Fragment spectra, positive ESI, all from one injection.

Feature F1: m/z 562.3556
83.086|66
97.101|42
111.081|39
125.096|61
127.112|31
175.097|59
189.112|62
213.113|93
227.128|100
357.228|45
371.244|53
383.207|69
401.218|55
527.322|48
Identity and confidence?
Low-mass fragments fit 127.112 C8H15O+, 125.096 C8H13O+, 111.081 C7H11O+, 97.101 C7H13+, 83.086 C6H11+. tR 368 s.

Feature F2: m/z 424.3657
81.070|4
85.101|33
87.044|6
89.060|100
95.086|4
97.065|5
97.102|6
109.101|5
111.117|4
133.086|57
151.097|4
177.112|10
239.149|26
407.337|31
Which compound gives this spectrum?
[M+NH4]+ of C22H46O6; probably Laureth-5, CCCCCCCCCCCCOCCOCCOCCOCCOCCO or a near isomer. (p = 0.81). tR 379 s.
Peak assignments: 81.070 C6H9+; 85.101 C6H13+; 87.044 C4H7O2+; 95.086 C7H11+; 97.065 C6H9O+; 97.102 C7H13+; 109.101 C8H13+; 111.117 C8H15+; 151.097 C6H15O4+; 239.149 C10H23O6+; 407.337 C22H47O6+ loss of NH3
Ranked candidates for C22H46O6 [M+NH4]+: Laureth-5, CCCCCCCCCCCCOCCOCCOCCOCCOCCO, p=0.81; other, p=0.19

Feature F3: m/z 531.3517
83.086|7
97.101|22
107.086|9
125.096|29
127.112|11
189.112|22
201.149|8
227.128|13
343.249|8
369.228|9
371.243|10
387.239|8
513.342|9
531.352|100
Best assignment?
Best ion formula, uncertain: C28H51O9+. tR 376 s.
Peak assignments: 83.086 C6H11+; 97.101 C7H13+; 107.086 C8H11+; 125.096 C8H13O+; 127.112 C8H15O+; 189.112 C9H17O4+; 201.149 C11H21O3+; 227.128 C12H19O4+; 343.249 C19H35O5+; 369.228 C20H33O6+; 371.243 C20H35O6+; 387.239 C20H35O7+; 513.342 C28H49O8+ loss of H2O; 531.352 C28H51O9+ precursor

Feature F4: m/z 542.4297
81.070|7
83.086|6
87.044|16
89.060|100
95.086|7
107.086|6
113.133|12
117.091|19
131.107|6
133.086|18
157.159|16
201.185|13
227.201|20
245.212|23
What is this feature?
Best ion formula, uncertain: C27H60NO9+. A better scan would help confirm this. (p = 0.63). tR 358 s.
Peak assignments: 81.070 C6H9+; 83.086 C6H11+; 87.044 C4H7O2+; 89.060 C4H9O2+; 95.086 C7H11+; 107.086 C8H11+; 113.133 C8H17+; 117.091 C6H13O2+; 131.107 C7H15O2+; 133.086 C6H13O3+; 157.159 C10H21O+; 201.185 C12H25O2+; 227.201 C14H27O2+; 245.212 C14H29O3+
Ranked candidates for C27H56O9 [M+NH4]+: CCCCCCCCCCCOCCOCCOCCOCCOCCOCCOCCOCCO, p=0.28; other, p=0.72

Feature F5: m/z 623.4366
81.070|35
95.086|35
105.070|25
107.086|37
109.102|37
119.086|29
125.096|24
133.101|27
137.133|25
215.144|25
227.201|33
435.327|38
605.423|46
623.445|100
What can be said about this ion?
Low-mass fragments fit 137.133 C10H17+, 133.101 C10H13+, 125.096 C8H13O+, 119.086 C9H11+, 109.102 C8H13+, 107.086 C8H11+, 105.070 C8H9+, 95.086 C7H11+, 81.070 C6H9+. tR 356 s.

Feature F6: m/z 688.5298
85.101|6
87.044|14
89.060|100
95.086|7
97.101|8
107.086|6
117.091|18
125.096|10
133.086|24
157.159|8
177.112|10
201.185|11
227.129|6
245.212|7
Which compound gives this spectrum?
Low-mass fragments fit 157.159 C10H21O+, 133.086 C6H13O3+, 125.096 C8H13O+, 117.091 C6H13O2+, 107.086 C8H11+, 97.101 C7H13+, 95.086 C7H11+, 89.060 C4H9O2+, 87.044 C4H7O2+, 85.101 C6H13+. Often a marker: 133.086 (polyethylene glycol unit), 89.060 (polyethylene glycol unit); isomers are possible. tR 368 s.

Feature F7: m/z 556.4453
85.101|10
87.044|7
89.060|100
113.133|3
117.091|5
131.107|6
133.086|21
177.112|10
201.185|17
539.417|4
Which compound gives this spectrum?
[M+NH4]+ of C28H58O9; a weak lead is Octaethylene glycol monododecyl ether, CCCCCCCCCCCCOCCOCCOCCOCCOCCOCCOCCOCCO or something close to it. (p = 0.56). tR 374 s.
Peak assignments: 85.101 C6H13+; 87.044 C4H7O2+; 89.060 C4H9O2+; 117.091 C6H13O2+; 131.107 C7H15O2+; 133.086 C6H13O3+; 177.112 C8H17O4+; 201.185 C12H25O2+; 539.417 C28H59O9+ loss of NH3
Ranked candidates for C28H58O9 [M+NH4]+: Octaethylene glycol monododecyl ether, CCCCCCCCCCCCOCCOCCOCCOCCOCCOCCOCCOCCO, p=0.56; other, p=0.44

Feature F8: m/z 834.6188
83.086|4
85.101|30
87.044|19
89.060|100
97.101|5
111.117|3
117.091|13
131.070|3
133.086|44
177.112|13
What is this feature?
[M+NH4]+ of C41H84O15; a weak lead is CCCCCCCCCCCCCOCCOCCOCCOCCOCCOCCOCCOCCOCCOCCOCCOCCOCCOCCO or something close to it. (p = 0.51). tR 385 s.
Peak assignments: 83.086 C6H11+; 85.101 C6H13+; 87.044 C4H7O2+; 89.060 C4H9O2+; 97.101 C7H13+; 117.091 C6H13O2+; 133.086 C6H13O3+; 177.112 C8H17O4+
Ranked candidates for C41H84O15 [M+NH4]+: CCCCCCCCCCCCCOCCOCCOCCOCCOCCOCCOCCOCCOCCOCCOCCOCCOCCOCCO, p=0.37; CC(C)CCCCCCCCCCOCCOCCOCCOCCOCCOCCOCCOCCOCCOCCOCCOCCOCCOCCO, p=0.05; other, p=0.58

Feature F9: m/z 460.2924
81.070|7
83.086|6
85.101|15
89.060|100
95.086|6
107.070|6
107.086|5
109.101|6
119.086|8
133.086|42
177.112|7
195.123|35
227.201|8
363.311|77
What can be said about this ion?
Likely formula C23H38O8 ([M+NH4]+, ion C23H42NO8+). A better scan would help confirm this. (p = 0.73). tR 359 s.
Peak assignments: 81.070 C6H9+; 83.086 C6H11+; 85.101 C6H13+; 89.060 C4H9O2+; 95.086 C7H11+; 107.070 C4H11O3+; 107.086 C8H11+; 109.101 C8H13+; 119.086 C9H11+; 133.086 C6H13O3+; 177.112 C8H17O4+; 195.123 C8H19O5+; 227.201 C14H27O2+

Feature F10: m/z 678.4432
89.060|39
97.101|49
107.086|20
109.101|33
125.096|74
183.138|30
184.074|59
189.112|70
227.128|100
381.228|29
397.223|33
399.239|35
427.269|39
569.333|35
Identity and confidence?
Low-mass fragments fit 125.096 C8H13O+, 109.101 C8H13+, 107.086 C8H11+, 97.101 C7H13+, 89.060 C4H9O2+. Often a marker: 89.060 (polyethylene glycol unit); isomers are possible. tR 380 s.

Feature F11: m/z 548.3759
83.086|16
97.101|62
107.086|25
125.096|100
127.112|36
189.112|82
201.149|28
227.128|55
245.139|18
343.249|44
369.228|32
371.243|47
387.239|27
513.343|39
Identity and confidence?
Low-mass fragments fit 127.112 C8H15O+, 125.096 C8H13O+, 107.086 C8H11+, 97.101 C7H13+, 83.086 C6H11+. tR 375 s.

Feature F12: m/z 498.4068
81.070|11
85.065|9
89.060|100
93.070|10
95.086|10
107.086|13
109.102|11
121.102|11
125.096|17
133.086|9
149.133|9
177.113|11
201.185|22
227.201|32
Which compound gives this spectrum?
Low-mass fragments fit 149.133 C11H17+, 133.086 C6H13O3+, 125.096 C8H13O+, 121.102 C9H13+, 109.102 C8H13+, 107.086 C8H11+, 95.086 C7H11+, 93.070 C7H9+, 89.060 C4H9O2+, 85.065 C5H9O+, 81.070 C6H9+. Often a marker: 89.060 (polyethylene glycol unit); isomers are possible. tR 361 s.

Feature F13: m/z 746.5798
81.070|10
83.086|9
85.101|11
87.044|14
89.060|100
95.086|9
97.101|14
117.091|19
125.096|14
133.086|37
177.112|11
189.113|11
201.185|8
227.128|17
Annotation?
Tentative formulas, best first: C41H80NO10+ (100% of fragment height). Top candidate: [M+H]+ of C41H79NO10. Under C41H80NO10+: fragment formulas: 227.128 C12H19O4+, 201.185 C12H25O2+, 189.113 C9H17O4+, 125.096 C8H13O+, 117.091 C6H13O2+, 97.101 C7H13+, 95.086 C7H11+, 87.044 C4H7O2+, 85.101 C6H13+, 83.086 C6H11+, 81.070 C6H9+. tR 382 s.

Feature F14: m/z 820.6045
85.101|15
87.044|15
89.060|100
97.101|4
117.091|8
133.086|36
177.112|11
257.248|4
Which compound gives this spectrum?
[M+NH4]+ of C40H82O15; a weak lead is CCCCCCCCCCCCOCCOCCOCCOCCOCCOCCOCCOCCOCCOCCOCCOCCOCCOCCO or something close to it. (p = 0.56). tR 387 s.
Peak assignments: 85.101 C6H13+; 87.044 C4H7O2+; 89.060 C4H9O2+; 117.091 C6H13O2+; 133.086 C6H13O3+; 177.112 C8H17O4+
Ranked candidates for C40H82O15 [M+NH4]+: CCCCCCCCCCCCOCCOCCOCCOCCOCCOCCOCCOCCOCCOCCOCCOCCOCCOCCO, p=0.56; other, p=0.44

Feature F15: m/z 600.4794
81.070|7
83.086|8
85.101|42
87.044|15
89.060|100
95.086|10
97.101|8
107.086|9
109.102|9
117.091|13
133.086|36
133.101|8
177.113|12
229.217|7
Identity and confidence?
Low-mass fragments fit 133.101 C10H13+, 133.086 C6H13O3+, 117.091 C6H13O2+, 109.102 C8H13+, 107.086 C8H11+, 97.101 C7H13+, 95.086 C7H11+, 89.060 C4H9O2+, 87.044 C4H7O2+, 85.101 C6H13+, 83.086 C6H11+, 81.070 C6H9+. Often a marker: 133.086 (polyethylene glycol unit), 89.060 (polyethylene glycol unit); isomers are possible. tR 381 s.

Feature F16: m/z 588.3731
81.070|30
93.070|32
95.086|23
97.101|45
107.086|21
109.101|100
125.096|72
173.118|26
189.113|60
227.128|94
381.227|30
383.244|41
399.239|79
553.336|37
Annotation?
Best ion formula, uncertain: C30H54NO10+. tR 359 s.
Peak assignments: 81.070 C6H9+; 93.070 C7H9+; 95.086 C7H11+; 97.101 C7H13+; 107.086 C8H11+; 109.101 C8H13+; 125.096 C8H13O+; 173.118 C9H17O3+; 189.113 C9H17O4+; 227.128 C12H19O4+; 381.227 C21H33O6+; 383.244 C21H35O6+; 399.239 C21H35O7+; 553.336 C30H49O9+ loss of H2O + NH3

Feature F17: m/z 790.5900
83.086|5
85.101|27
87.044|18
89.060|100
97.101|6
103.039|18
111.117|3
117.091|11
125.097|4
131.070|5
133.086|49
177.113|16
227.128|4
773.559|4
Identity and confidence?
Likely formula C39H80O14 ([M+NH4]+, ion C39H84NO14+). (p = 0.82). tR 390 s.
Peak assignments: 83.086 C6H11+; 85.101 C6H13+; 87.044 C4H7O2+; 89.060 C4H9O2+; 97.101 C7H13+; 103.039 C4H7O3+; 117.091 C6H13O2+; 131.070 C6H11O3+; 133.086 C6H13O3+; 177.113 C8H17O4+
Ranked candidates for C39H80O14 [M+NH4]+: CCCCCCCCCCCCCOCCOCCOCCOCCOCCOCCOCCOCCOCCOCCOCCOCCOCCO, p=0.45; CC(C)CCCCCCCCCCOCCOCCOCCOCCOCCOCCOCCOCCOCCOCCOCCOCCOCCO, p=0.05; other, p=0.50

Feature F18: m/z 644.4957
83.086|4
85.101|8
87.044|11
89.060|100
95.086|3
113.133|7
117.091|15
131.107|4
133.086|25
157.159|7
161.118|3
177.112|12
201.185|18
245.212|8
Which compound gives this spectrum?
[M+NH4]+ of C32H66O11; a weak lead is CCCCCCCCCCCCOCCOCCOCCOCCOCCOCCOCCOCCOCCOCCO or something close to it. Class: Organooxygen compounds. (p = 0.63). tR 370 s.
Peak assignments: 85.101 C6H13+; 87.044 C4H7O2+; 89.060 C4H9O2+; 113.133 C8H17+; 117.091 C6H13O2+; 133.086 C6H13O3+; 157.159 C10H21O+; 177.112 C8H17O4+; 201.185 C12H25O2+; 245.212 C14H29O3+
Ranked candidates for C32H66O11 [M+NH4]+: CCCCCCCCCCCCOCCOCCOCCOCCOCCOCCOCCOCCOCCOCCO, p=0.63; CC(C)CC(C)CC(CC(C)C)OCCOCCOCCOCCOCCOCCOCCOCCOCCOCCO, p=0.03; other, p=0.34

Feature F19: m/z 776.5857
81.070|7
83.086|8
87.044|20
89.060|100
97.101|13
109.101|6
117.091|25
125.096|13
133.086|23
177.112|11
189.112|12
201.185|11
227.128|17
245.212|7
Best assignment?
Low-mass fragments fit 133.086 C6H13O3+, 125.096 C8H13O+, 117.091 C6H13O2+, 109.101 C8H13+, 97.101 C7H13+, 89.060 C4H9O2+, 87.044 C4H7O2+, 83.086 C6H11+, 81.070 C6H9+. Often a marker: 133.086 (polyethylene glycol unit), 89.060 (polyethylene glycol unit); isomers are possible. tR 364 s.

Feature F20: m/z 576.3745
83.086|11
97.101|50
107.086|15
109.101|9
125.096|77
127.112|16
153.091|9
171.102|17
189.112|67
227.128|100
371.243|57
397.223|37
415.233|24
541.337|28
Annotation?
Best ion formula, uncertain: C29H54NO10+. tR 378 s.
Peak assignments: 83.086 C6H11+; 97.101 C7H13+; 107.086 C8H11+; 109.101 C8H13+; 125.096 C8H13O+; 127.112 C8H15O+; 153.091 C9H13O2+; 171.102 C9H15O3+; 189.112 C9H17O4+; 227.128 C12H19O4+; 371.243 C20H35O6+; 415.233 C21H35O8+; 541.337 C29H49O9+ loss of H2O + NH3

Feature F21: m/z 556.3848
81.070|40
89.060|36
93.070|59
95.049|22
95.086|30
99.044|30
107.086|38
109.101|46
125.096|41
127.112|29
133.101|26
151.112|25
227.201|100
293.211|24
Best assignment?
Likely formula C30H50O8 ([M+NH4]+, ion C30H54NO8+). This ion alone may not settle the call. (p = 0.71). tR 358 s.
Peak assignments: 81.070 C6H9+; 93.070 C7H9+; 95.049 C6H7O+; 95.086 C7H11+; 99.044 C5H7O2+; 107.086 C8H11+; 109.101 C8H13+; 125.096 C8H13O+; 127.112 C8H15O+; 133.101 C10H13+; 151.112 C10H15O+; 227.201 C14H27O2+; 293.211 C18H29O3+

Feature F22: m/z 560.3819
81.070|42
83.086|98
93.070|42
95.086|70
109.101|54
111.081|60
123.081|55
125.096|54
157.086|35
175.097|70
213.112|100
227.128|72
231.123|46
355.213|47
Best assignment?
Best ion formula, uncertain: C29H54NO9+. tR 358 s.
Peak assignments: 81.070 C6H9+; 83.086 C6H11+; 93.070 C7H9+; 95.086 C7H11+; 109.101 C8H13+; 111.081 C7H11O+; 123.081 C8H11O+; 125.096 C8H13O+; 157.086 C8H13O3+; 175.097 C8H15O4+; 213.112 C11H17O4+; 227.128 C12H19O4+; 231.123 C11H19O5+; 355.213 C19H31O6+

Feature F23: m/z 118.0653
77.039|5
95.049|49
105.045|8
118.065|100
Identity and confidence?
Best ion formula, uncertain: C8H8N+. tR 365 s.

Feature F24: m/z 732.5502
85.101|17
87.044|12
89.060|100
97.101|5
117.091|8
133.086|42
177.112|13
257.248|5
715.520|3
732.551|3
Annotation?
[M+NH4]+ of C36H74O13; a weak lead is CCCCCCCCCCCCOCCOCCOCCOCCOCCOCCOCCOCCOCCOCCOCCOCCO or something close to it. (p = 0.55). tR 389 s.
Peak assignments: 85.101 C6H13+; 87.044 C4H7O2+; 89.060 C4H9O2+; 97.101 C7H13+; 117.091 C6H13O2+; 133.086 C6H13O3+; 177.112 C8H17O4+; 257.248 C16H33O2+; 732.551 C36H78NO13+ precursor
Ranked candidates for C36H74O13 [M+NH4]+: CCCCCCCCCCCCOCCOCCOCCOCCOCCOCCOCCOCCOCCOCCOCCOCCO, p=0.55; other, p=0.45

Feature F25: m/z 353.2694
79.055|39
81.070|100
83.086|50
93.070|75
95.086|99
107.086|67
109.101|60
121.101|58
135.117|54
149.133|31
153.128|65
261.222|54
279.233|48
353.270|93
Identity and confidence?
Tentatively the lipid MG 18:3 (C21H36O4, [M+H]+). (p = 0.55). tR 361 s.
Peak assignments: 79.055 C6H7+; 81.070 C6H9+; 83.086 C6H11+; 93.070 C7H9+; 95.086 C7H11+; 107.086 C8H11+; 109.101 C8H13+; 121.101 C9H13+; 135.117 C10H15+; 149.133 C11H17+; 153.128 C10H17O+; 261.222 C18H29O+ loss of C3H8O3; 279.233 C18H31O2+ loss of C3H6O2; 353.270 C21H37O4+ precursor

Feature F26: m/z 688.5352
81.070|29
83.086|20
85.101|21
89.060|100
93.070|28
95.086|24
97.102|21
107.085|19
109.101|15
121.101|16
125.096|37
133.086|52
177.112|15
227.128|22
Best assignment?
Low-mass fragments fit 133.086 C6H13O3+, 121.101 C9H13+, 109.101 C8H13+, 107.085 C8H11+, 97.102 C7H13+, 95.086 C7H11+, 93.070 C7H9+, 89.060 C4H9O2+, 85.101 C6H13+, 83.086 C6H11+, 81.070 C6H9+. Often a marker: 133.086 (polyethylene glycol unit), 89.060 (polyethylene glycol unit); isomers are possible. Tentative formulas, best first: C38H74NO9+ (100% of fragment height). tR 393 s.

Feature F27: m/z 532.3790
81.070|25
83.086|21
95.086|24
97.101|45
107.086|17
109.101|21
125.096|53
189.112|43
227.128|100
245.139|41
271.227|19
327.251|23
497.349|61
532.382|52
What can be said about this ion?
Low-mass fragments fit 125.096 C8H13O+, 109.101 C8H13+, 107.086 C8H11+, 97.101 C7H13+, 95.086 C7H11+, 83.086 C6H11+, 81.070 C6H9+. tR 384 s.

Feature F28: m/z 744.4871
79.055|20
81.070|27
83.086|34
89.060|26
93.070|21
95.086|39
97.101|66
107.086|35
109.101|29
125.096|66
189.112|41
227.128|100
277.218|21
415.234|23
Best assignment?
Best ion formula, uncertain: C37H71NNaO12+. This ion alone may not settle the call. (p = 0.68). tR 379 s.
Peak assignments: 79.055 C6H7+; 81.070 C6H9+; 83.086 C6H11+; 89.060 C4H9O2+; 93.070 C7H9+; 95.086 C7H11+; 97.101 C7H13+; 107.086 C8H11+; 109.101 C8H13+; 125.096 C8H13O+; 189.112 C9H17O4+; 227.128 C12H19O4+; 415.234 C21H35O8+

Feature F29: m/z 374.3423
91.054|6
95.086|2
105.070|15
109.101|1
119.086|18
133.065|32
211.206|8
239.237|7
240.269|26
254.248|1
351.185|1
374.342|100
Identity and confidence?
Likely formula C25H44NO ([M]+, ion C25H44NO+). (p = 0.79). tR 366 s.
Peak assignments: 91.054 C7H7+; 95.086 C7H11+; 105.070 C8H9+; 119.086 C9H11+; 133.065 C9H9O+; 211.206 C14H27O+; 239.237 C16H31O+; 240.269 C16H34N+; 374.342 C25H44NO+ precursor
Ranked candidates for C25H44NO [M]+: CCCCCCCCCCCCCC[N+](C)(C)Cc1ccc(C(C)=O)cc1 (in silico), p=0.20; other, p=0.80

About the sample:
Study organism: Homo sapiens
Mass spectrometer: Q Exactive
Sample: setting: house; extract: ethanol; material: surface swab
Title: Homechem LCMS data
Tags: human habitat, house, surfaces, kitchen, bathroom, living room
